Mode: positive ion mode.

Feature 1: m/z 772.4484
160.074 = 10
255.212 = 13 "C19H27+"
303.052 = 9
314.137 = 16 "C15H22O7+•"
435.275 = 25 "C25H39O6+"
592.385 = 84 "C33H54NO8+"
593.383 = 24 "C37H53O6+"
610.390 = 8
611.410 = 5
754.439 = 58 "C39H64NO13+ (loss of H2O)"
755.442 = 26
772.449 = 100 "precursor"
Assignment: Ion C39H66NO14+, likely [M+H]+ of C39H65NO14; structure open. Class: Steroids and steroid derivatives. Elutes at 3.7 min.

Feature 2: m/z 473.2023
95.086 = 33 "C7H11+"
119.087 = 7 "C9H11+"
121.065 = 20 "C8H9O+"
123.081 = 43 "C8H11O+"
135.117 = 13 "C10H15+"
145.028 = 22 "C9H5O2+"
147.117 = 8 "C11H15+"
149.096 = 34 "C10H13O+"
151.076 = 7 "C9H11O2+"
161.133 = 11 "C12H17+"
165.129 = 10
177.055 = 100 "C10H9O3+"
189.127 = 17 "C13H17O+"
207.138 = 51 "C13H19O2+"
208.142 = 9
222.112 = 27
293.187 = 12
314.139 = 30
Assignment: Best ion formula, uncertain: C22H33O11+. Elutes at 3.7 min.

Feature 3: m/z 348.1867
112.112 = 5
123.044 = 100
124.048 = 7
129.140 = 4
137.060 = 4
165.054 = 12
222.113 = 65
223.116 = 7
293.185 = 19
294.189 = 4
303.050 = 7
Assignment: Fragments with one fitting formula: 123.044 C7H7O2+, 112.112 C7H14N+. Elutes at 3.7 min.

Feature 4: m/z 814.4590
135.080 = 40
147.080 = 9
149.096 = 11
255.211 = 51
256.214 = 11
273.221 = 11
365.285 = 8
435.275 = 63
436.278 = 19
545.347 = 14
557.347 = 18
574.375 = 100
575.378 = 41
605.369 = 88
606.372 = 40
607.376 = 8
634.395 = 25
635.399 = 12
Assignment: Mass differences fit C6H12O6 to 634.395. Fragments with one fitting formula: 149.096 C10H13O+, 135.080 C9H11O+. Elutes at 3.8 min.

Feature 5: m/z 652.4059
123.082 = 4
135.081 = 34 "C9H11O+"
147.081 = 9 "C10H11O+"
149.096 = 15 "C10H13O+"
161.133 = 8 "C12H17+"
255.211 = 14 "C19H27+"
256.215 = 4
273.222 = 100 "C19H29O+"
274.225 = 24
383.296 = 16 "C26H39O2+"
384.301 = 4
395.295 = 15 "C27H39O2+"
412.322 = 75 "C27H42NO2+"
413.325 = 23
443.315 = 71 "C28H43O4+"
444.320 = 24
472.343 = 20 "C29H46NO4+"
473.346 = 7
Assignment: Best ion formula, uncertain: C35H58NO10+. Elutes at 3.8 min.

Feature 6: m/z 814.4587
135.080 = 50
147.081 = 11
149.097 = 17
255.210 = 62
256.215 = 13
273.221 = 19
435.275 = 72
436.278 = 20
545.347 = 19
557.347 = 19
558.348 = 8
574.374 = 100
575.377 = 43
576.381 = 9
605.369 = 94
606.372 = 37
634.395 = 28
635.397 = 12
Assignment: Mass differences fit C6H12O6 to 634.395. Fragments with one fitting formula: 149.097 C10H13O+, 135.080 C9H11O+. Elutes at 3.8 min.

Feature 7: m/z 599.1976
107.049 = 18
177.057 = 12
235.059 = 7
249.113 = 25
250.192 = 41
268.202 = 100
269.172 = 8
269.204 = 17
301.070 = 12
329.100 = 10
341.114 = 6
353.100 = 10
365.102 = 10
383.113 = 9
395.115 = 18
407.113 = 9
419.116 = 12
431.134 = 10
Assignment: Composition C27H35O15+; not identified further. A better scan would help confirm this. Elutes at 3.8 min.

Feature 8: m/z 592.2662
177.053 = 5
207.065 = 12 "C11H11O4+"
255.213 = 8
270.113 = 9 "C16H16NO3+"
293.080 = 7
307.097 = 12 "C19H15O4+"
323.092 = 13 "C19H15O5+"
325.107 = 32 "C19H17O5+"
326.111 = 9
351.086 = 100 "C20H15O6+"
352.092 = 22
380.113 = 15 "C21H18NO6+"
486.153 = 16
487.159 = 7
574.375 = 12
575.376 = 5
576.386 = 13
577.393 = 6
Assignment: Ion C32H38N3O8+, likely [M+H]+ of C32H37N3O8; structure open. Elutes at 3.9 min.
Possible structures for C32H37N3O8 [M+H]+ (probability): COc1cc(C2Oc3c(OC)cc(C=CC(=O)NCCCCN)cc3C2C(=O)NCC(O)c2ccc(O)cc2)ccc1O (in silico): 13% | other: 87%

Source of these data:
Source given for the study: food metagenome
MS platform: maXis
Study design: Food and beverage samples (tea, coffee, tomato, meat, milk and yogurt) were profiled by untargeted LC-MS/MS as part of a FoodOmics class project. The design is mainly a survey of food types, with some time-course tomato samples.
Preparation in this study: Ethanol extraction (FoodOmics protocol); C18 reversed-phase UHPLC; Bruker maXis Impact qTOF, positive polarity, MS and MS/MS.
Material: tomato
Extract: ethanol
Method: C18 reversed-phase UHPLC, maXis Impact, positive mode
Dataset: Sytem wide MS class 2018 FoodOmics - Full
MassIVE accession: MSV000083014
